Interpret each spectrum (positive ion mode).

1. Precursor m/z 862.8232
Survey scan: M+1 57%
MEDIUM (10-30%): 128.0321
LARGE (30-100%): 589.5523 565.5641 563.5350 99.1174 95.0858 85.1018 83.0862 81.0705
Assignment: The ion is C55H108NO5+. Confidence 1.00. Observed at 17.1 min. Energy setting: 25.
Peak assignments: m/z 81.0705 C6H9+; m/z 83.0862 C6H11+; m/z 85.1018 C6H13+; m/z 95.0858 C7H11+; m/z 99.1174 C7H15+

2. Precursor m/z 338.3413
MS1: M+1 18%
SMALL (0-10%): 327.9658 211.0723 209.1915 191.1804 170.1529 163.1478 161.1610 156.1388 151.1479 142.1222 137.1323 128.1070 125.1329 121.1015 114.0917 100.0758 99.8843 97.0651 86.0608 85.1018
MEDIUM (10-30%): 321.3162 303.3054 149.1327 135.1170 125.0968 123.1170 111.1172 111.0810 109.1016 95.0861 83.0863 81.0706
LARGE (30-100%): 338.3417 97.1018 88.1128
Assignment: Likely formula C22H43NO ([M+H]+, ion C22H44NO+). Confidence 0.95. Observed at 16.9 min. Energy setting: 25.
Peak assignments: m/z 81.0706 C6H9+; m/z 83.0863 C6H11+; m/z 85.1018 C6H13+; m/z 86.0608 C4H8NO+; m/z 88.1128 C5H14N+; m/z 95.0861 C7H11+; m/z 97.0651 C6H9O+; m/z 97.1018 C7H13+; m/z 100.0758 C5H10NO+; m/z 109.1016 C8H13+; m/z 111.0810 C7H11O+; m/z 111.1172 C8H15+; m/z 114.0917 C6H12NO+; m/z 121.1015 C9H13+; m/z 123.1170 C9H15+; m/z 125.0968 C8H13O+; m/z 125.1329 C9H17+; m/z 128.1070 C7H14NO+; m/z 135.1170 C10H15+; m/z 137.1323 C10H17+; m/z 149.1327 C11H17+; m/z 151.1479 C11H19+; m/z 156.1388 C9H18NO+; m/z 209.1915 C14H25O+; m/z 303.3054 C22H39+; m/z 321.3162 C22H41O+; m/z 338.3417 C22H44NO+ precursor

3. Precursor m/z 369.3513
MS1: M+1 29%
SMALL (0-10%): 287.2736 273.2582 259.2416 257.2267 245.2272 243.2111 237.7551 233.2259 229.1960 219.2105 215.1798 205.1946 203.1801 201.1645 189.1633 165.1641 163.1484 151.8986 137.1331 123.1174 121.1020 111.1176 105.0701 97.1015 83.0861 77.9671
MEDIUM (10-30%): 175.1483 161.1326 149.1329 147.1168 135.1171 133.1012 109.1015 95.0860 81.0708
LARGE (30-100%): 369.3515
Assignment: Tentatively 5-beta-cholestan-3-beta,6-beta-diol, CC(C)CCCC(C)C1CCC2C3CC(O)C4CC(O)CCC4(C)C3CCC12C or a related isomer (C27H48O2, [M+H-2H2O]+). Likely class: Steroids and steroid derivatives. Confidence 0.67. Observed at 16.9 min. Energy setting: 25.
Possible structures (probability): 0.30 Cholesterol, CC(C)CCCC(C)C1CCC2C3CC=C4CC(O)CCC4(C)C3CCC12C as [M+H-H2O]+; 0.05 5-beta-cholestan-3-beta,6-beta-diol, CC(C)CCCC(C)C1CCC2C3CC(O)C4CC(O)CCC4(C)C3CCC12C as [M+H-2H2O]+; 0.65 not listed
Peak assignments: m/z 81.0708 C6H9+; m/z 83.0861 C6H11+; m/z 95.0860 C7H11+; m/z 97.1015 C7H13+; m/z 105.0701 C8H9+; m/z 109.1015 C8H13+; m/z 111.1176 C8H15+; m/z 121.1020 C9H13+; m/z 123.1174 C9H15+; m/z 133.1012 C10H13+; m/z 135.1171 C10H15+; m/z 137.1331 C10H17+; m/z 147.1168 C11H15+; m/z 149.1329 C11H17+; m/z 161.1326 C12H17+; m/z 163.1484 C12H19+; m/z 165.1641 C12H21+; m/z 175.1483 C13H19+; m/z 201.1645 C15H21+; m/z 203.1801 C15H23+; m/z 215.1798 C16H23+; m/z 229.1960 C17H25+; m/z 243.2111 C18H27+; m/z 245.2272 C18H29+; m/z 257.2267 C19H29+; m/z 273.2582 C20H33+; m/z 369.3515 C27H45+ precursor

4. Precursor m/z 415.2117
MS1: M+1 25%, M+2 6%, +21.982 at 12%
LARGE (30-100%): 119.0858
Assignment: Tentative composition C24H31O6+. Confidence 0.86. Observed at 17.1 min. Energy setting: 25.
Possible structures (probability): 0.30 Schizandrin, COc1cc2c(c(OC)c1OC)-c1c(cc(OC)c(OC)c1OC)CC(C)(O)C(C)C2 as [M+H-H2O]+; 0.04 CCc1ccc(C2OC3COC(c4ccc(CC)cc4)OC3C(C(O)CO)O2)cc1 as [M+H]+; 0.03 Dimethyldibenzylidene sorbitol, Cc1ccc(C2OC3COC(c4ccc(C)c(C)c4)OC3C(C(O)CO)O2)cc1C as [M+H]+; 0.63 not listed
Peak assignments: m/z 119.0858 C9H11+

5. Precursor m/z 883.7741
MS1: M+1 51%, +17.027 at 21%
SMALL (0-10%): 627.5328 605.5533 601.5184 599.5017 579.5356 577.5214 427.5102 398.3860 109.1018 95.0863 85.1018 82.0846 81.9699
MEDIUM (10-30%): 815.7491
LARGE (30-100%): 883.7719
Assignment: Likely formula C55H104O6 ([M+Na]+, ion C55H104NaO6+). A better scan would help confirm this. Confidence 0.92. Observed at 17.0 min. Energy setting: 25.
Peak assignments: m/z 85.1018 C6H13+; m/z 95.0863 C7H11+; m/z 109.1018 C8H13+; m/z 601.5184 C37H70NaO4+; m/z 605.5533 C39H73O4+; m/z 815.7491 C51H100NaO5+; m/z 883.7719 C55H104NaO6+ precursor

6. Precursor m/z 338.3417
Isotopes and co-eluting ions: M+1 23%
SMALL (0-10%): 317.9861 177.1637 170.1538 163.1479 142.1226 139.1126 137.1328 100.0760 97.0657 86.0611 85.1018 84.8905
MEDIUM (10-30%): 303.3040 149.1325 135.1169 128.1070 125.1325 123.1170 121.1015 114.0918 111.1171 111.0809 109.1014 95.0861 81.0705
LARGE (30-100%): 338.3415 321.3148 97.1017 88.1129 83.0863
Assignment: Likely formula C22H43NO ([M+H]+, ion C22H44NO+). Confidence 0.95. Observed at 17.1 min. Energy setting: 25.
Peak assignments: m/z 81.0705 C6H9+; m/z 83.0863 C6H11+; m/z 85.1018 C6H13+; m/z 86.0611 C4H8NO+; m/z 88.1129 C5H14N+; m/z 95.0861 C7H11+; m/z 97.0657 C6H9O+; m/z 97.1017 C7H13+; m/z 100.0760 C5H10NO+; m/z 109.1014 C8H13+; m/z 111.0809 C7H11O+; m/z 111.1171 C8H15+; m/z 114.0918 C6H12NO+; m/z 121.1015 C9H13+; m/z 123.1170 C9H15+; m/z 125.1325 C9H17+; m/z 128.1070 C7H14NO+; m/z 135.1169 C10H15+; m/z 137.1328 C10H17+; m/z 139.1126 C9H15O+; m/z 142.1226 C8H16NO+; m/z 149.1325 C11H17+; m/z 170.1538 C10H20NO+; m/z 177.1637 C13H21+; m/z 338.3415 C22H44NO+ precursor

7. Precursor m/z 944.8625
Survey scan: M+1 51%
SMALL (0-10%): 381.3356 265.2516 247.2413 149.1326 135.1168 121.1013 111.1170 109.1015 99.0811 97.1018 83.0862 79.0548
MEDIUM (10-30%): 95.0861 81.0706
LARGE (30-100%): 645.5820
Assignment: The ion is C60H114NO6+. Observed at 16.8 min. Energy setting: 25.

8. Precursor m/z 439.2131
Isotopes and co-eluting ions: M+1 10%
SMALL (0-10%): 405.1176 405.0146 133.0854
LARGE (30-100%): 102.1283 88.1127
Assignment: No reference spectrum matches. Ranked ion formulas (unconfirmed): C27H27N4O2+ (score 0.57, explains 82%). Top candidate: [M+H]+ of C27H26N4O2. If C27H27N4O2+: main product ions: 102.1283 C6H16N+, 88.1127 C5H14N+. Observed at 17.0 min. Energy setting: 25.

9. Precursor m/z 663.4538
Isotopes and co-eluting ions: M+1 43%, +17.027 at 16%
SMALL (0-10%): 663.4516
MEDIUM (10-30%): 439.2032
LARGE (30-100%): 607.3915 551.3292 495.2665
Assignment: Likely Tris(2,4-di-tert-butylphenyl)phosphate, CC(C)(C)c1ccc(OP(=O)(Oc2ccc(C(C)(C)C)cc2C(C)(C)C)Oc2ccc(C(C)(C)C)cc2C(C)(C)C)c(C(C)(C)C)c1 (C42H63O4P, [M+H]+). Observed at 17.0 min. Energy setting: 25.

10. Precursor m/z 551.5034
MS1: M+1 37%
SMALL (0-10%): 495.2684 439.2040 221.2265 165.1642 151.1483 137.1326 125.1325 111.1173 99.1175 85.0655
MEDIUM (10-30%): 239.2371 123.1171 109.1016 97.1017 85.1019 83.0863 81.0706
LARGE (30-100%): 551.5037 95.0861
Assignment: Tentative composition C35H67O4+. Confidence 0.70. Observed at 16.9 min. Energy setting: 25.
Peak assignments: m/z 81.0706 C6H9+; m/z 83.0863 C6H11+; m/z 85.1019 C6H13+; m/z 95.0861 C7H11+; m/z 97.1017 C7H13+; m/z 99.1175 C7H15+; m/z 109.1016 C8H13+; m/z 111.1173 C8H15+; m/z 123.1171 C9H15+; m/z 125.1325 C9H17+; m/z 137.1326 C10H17+; m/z 151.1483 C11H19+; m/z 165.1642 C12H21+; m/z 221.2265 C16H29+; m/z 551.5037 C35H67O4+ precursor

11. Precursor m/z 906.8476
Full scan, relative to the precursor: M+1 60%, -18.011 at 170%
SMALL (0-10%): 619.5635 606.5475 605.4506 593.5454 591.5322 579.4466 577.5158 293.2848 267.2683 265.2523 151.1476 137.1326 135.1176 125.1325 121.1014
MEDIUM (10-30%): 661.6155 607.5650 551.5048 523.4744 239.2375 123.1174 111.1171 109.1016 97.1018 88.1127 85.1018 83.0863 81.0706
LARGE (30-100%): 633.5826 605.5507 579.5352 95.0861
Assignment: The ion is C57H112NO6+. Likely class: Glycerolipids. Confidence 1.00. Observed at 17.1 min. Energy setting: 25.
Peak assignments: m/z 81.0706 C6H9+; m/z 83.0863 C6H11+; m/z 85.1018 C6H13+; m/z 95.0861 C7H11+; m/z 97.1018 C7H13+; m/z 109.1016 C8H13+; m/z 111.1171 C8H15+; m/z 123.1174 C9H15+; m/z 125.1325 C9H17+; m/z 137.1326 C10H17+; m/z 239.2375 C16H31O+; m/z 293.2848 C20H37O+; m/z 523.4744 C33H63O4+; m/z 551.5048 C35H67O4+; m/z 633.5826 C41H77O4+; m/z 661.6155 C43H81O4+

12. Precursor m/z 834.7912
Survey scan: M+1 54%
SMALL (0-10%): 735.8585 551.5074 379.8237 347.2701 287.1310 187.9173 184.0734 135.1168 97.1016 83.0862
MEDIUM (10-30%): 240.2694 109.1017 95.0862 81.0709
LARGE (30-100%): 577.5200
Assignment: Tentative composition C53H104NO5+. Observed at 17.0 min. Energy setting: 25.
Peak assignments: m/z 81.0709 C6H9+; m/z 83.0862 C6H11+; m/z 95.0862 C7H11+; m/z 97.1016 C7H13+; m/z 109.1017 C8H13+; m/z 135.1168 C10H15+; m/z 240.2694 C16H34N+; m/z 551.5074 C35H67O4+; m/z 577.5200 C37H69O4+

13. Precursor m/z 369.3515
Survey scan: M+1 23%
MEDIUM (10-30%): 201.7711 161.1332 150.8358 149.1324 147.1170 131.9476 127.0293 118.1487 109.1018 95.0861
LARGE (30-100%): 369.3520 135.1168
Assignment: Tentative composition C27H45+. Confidence 0.88. Observed at 17.0 min. Energy setting: 25.
Possible structures (probability): 0.09 CC(C)=CCCC(C)C1CCC2C3CC=C4CCCCC4(C)C3CCC12C as [M+H]+; 0.05 Cholesterol, CC(C)CCCC(C)C1CCC2C3CC=C4CC(O)CCC4(C)C3CCC12C as [M+H-H2O]+; 0.04 CC1=CCC2(C)C(=CCC3C2CCC2(C)C(CCCCC(C)C)CCC32)C1 as [M+H]+; 0.82 not listed
Peak assignments: m/z 95.0861 C7H11+; m/z 109.1018 C8H13+; m/z 135.1168 C10H15+; m/z 147.1170 C11H15+; m/z 149.1324 C11H17+; m/z 161.1332 C12H17+; m/z 369.3520 C27H45+ precursor

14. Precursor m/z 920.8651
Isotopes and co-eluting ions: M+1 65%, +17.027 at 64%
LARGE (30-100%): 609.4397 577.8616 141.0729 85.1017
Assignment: Tentative composition C58H114NO6+. Observed at 16.9 min. Energy setting: 25.

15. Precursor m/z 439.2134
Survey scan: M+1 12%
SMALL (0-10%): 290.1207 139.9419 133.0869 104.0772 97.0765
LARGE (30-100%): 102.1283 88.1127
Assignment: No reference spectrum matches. No confident formula. Fragments with one fitting formula: 102.1283 C6H16N+, 88.1127 C5H14N+. Observed at 17.1 min. Energy setting: 25.

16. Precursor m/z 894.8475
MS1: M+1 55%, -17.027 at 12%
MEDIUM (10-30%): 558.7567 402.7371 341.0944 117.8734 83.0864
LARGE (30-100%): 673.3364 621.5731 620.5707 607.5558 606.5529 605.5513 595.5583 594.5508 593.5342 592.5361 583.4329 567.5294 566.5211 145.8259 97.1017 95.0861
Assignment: The ion is C56H112NO6+. Observed at 16.9 min. Energy setting: 25.

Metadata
Sample origin: Homo sapiens
Mass spectrometer: Thermo Q Exactive Orbitrap
Sample metadata: medium: DMEM with 10% fetal bovine serum; method: positive ion mode; genotype: STBD1 knockdown (shSTBD1); extract: methanol-chloroform lipid extraction; strain: RCC4; material: renal cancer cells
Dataset: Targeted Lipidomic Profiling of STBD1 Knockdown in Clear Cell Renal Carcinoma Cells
